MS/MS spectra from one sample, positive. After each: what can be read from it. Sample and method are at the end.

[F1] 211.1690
0-10%: m/z 102.8609,105.0703 [C8H9+],117.0891,119.0849,133.1009 [C10H13+],137.0961 [C9H13O+],147.1165 [C11H15+],151.1119 [C10H15O+],151.1224,151.1487 [C11H19+],155.9360,161.0114,161.8059,163.8534,196.2099
10-30%: m/z 95.0854 [C7H11+],97.0647 [C6H9O+],109.1010 [C8H13+],193.1593 [C13H21O+]
30-70%: m/z 175.1483 [C13H19+]
70-100%: m/z 211.1696 [C13H23O2+ precursor]
-> C13H23O2+; most likely C13H22O2 as [M+H]+. No structure assigned. Elutes at 10.5 min.

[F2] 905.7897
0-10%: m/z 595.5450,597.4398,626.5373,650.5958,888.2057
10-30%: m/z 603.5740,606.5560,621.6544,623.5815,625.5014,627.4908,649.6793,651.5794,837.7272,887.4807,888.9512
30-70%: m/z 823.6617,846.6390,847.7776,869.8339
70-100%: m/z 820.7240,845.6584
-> Tentative composition C55H105N2O7+. Another ion of the same compound would help confirm this. Elutes at 25.8 min.

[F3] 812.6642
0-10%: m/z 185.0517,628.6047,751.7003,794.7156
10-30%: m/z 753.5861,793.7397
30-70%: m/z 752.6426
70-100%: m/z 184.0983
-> Tentative composition C45H93N2NaO6P+. What was isolated is the M+1 isotope of that ion. Elutes at 22.2 min.

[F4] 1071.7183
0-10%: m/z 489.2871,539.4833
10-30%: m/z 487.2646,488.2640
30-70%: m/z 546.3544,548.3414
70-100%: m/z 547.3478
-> Tentative composition C52H108N2NaO14P2+. What was isolated is the M+2 isotope of that ion. Elutes at 9.3 min.

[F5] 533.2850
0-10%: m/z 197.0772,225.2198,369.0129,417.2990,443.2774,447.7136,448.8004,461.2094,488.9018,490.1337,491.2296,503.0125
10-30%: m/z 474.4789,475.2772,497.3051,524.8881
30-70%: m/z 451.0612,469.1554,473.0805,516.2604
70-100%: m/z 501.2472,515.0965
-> Tentative composition C28H41N2O8+. Some main peaks are unassigned, so the spectrum may be mixed. Elutes at 3.6 min.

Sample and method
Acquired on: LTQ Velos ETD
This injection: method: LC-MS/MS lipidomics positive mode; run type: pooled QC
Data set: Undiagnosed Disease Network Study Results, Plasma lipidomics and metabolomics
